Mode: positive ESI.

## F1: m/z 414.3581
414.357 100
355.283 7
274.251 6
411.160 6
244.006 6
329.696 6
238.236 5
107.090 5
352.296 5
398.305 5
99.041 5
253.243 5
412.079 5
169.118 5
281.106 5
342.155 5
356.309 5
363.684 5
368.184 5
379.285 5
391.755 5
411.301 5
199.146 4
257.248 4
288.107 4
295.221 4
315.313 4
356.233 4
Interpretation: Ion formula probably C24H48NO4+. Eluted at 6.2 min.

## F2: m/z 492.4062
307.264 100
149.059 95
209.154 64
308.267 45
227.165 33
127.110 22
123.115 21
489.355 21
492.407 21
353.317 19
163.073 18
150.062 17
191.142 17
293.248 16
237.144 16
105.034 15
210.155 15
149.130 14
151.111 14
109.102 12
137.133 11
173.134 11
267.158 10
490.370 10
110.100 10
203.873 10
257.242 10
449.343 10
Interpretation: Ion formula probably C30H54NO4+. Eluted at 8.5 min.
Peak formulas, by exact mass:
  492.407: C30H54NO4+ precursor
  307.264: C20H35O2+
  293.248: C19H33O2+
  267.158: C15H23O4+
  227.165: C13H23O3+
  209.154: C13H21O2+
  191.142: C13H19O+
  163.073: C10H11O2+
  151.111: C10H15O+
  149.059: C9H9O2+
  137.133: C10H17+
  127.110: C8H15O+
  123.115: C9H15+
  109.102: C8H13+
  105.034: C7H5O+

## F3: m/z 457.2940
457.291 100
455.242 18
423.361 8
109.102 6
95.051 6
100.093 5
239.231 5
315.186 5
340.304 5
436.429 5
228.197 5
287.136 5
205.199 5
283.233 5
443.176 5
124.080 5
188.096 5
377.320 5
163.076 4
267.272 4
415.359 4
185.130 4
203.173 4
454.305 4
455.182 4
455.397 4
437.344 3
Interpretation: Ion formula probably C26H42NaO5+. This ion alone may not settle the call. Eluted at 8.4 min.

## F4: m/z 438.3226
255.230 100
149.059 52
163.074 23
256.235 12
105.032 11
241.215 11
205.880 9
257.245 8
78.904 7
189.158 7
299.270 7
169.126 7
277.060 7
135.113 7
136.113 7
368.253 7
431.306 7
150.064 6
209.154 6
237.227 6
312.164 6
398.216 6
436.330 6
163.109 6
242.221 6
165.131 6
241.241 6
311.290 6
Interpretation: Ion formula probably C25H44NO5+. Eluted at 8.3 min.
Peak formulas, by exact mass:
  311.290: C20H39O2+
  299.270: C22H35+
  257.245: C16H33O2+
  255.230: C16H31O2+
  241.215: C15H29O2+
  209.154: C13H21O2+
  163.074: C10H11O2+
  149.059: C9H9O2+
  136.113: C9H14N+
  105.032: C7H5O+

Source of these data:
Organism or sample type: Homo sapiens
Acquired on: maXis
Material: skin swab
Data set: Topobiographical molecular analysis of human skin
